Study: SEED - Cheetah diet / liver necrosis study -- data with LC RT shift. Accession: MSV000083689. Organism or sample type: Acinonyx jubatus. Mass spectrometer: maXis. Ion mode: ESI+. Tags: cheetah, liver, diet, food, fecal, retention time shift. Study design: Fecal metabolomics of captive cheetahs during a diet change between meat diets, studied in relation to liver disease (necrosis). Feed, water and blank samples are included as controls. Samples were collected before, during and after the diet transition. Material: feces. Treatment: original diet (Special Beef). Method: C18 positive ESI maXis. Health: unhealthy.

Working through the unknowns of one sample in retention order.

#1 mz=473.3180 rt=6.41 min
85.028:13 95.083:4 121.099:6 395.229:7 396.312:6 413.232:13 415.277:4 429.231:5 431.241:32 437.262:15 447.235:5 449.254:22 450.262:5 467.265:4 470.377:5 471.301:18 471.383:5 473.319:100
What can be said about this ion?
Best ion formula, uncertain: C27H46NaO5+.

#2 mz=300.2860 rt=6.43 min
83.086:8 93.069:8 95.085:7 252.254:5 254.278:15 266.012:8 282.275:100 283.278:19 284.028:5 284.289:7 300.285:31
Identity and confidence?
Ion C18H38NO2+, likely [M+H]+ of C18H37NO2; structure open. This scan alone may not settle the call. (p = 0.84).
Annotated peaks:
300.285 = C18H38NO2+ (precursor)
282.275 = C18H36NO+ (loss of H2O)
95.085 = C7H11+
93.069 = C7H9+
83.086 = C6H11+

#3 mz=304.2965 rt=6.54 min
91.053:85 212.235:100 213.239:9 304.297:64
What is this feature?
[M]+ of C21H38N; probably Benzododecinium, CCCCCCCCCCCC[N+](C)(C)Cc1ccccc1 or a near isomer. This scan alone may not settle the call. (p = 0.78).
Chance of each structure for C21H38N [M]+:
Benzododecinium, CCCCCCCCCCCC[N+](C)(C)Cc1ccccc1: 78%
other: 22%
Annotated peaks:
304.297 = C21H38N+ (precursor)
212.235 = C14H30N+ (loss of C7H8)
91.053 = C7H7+
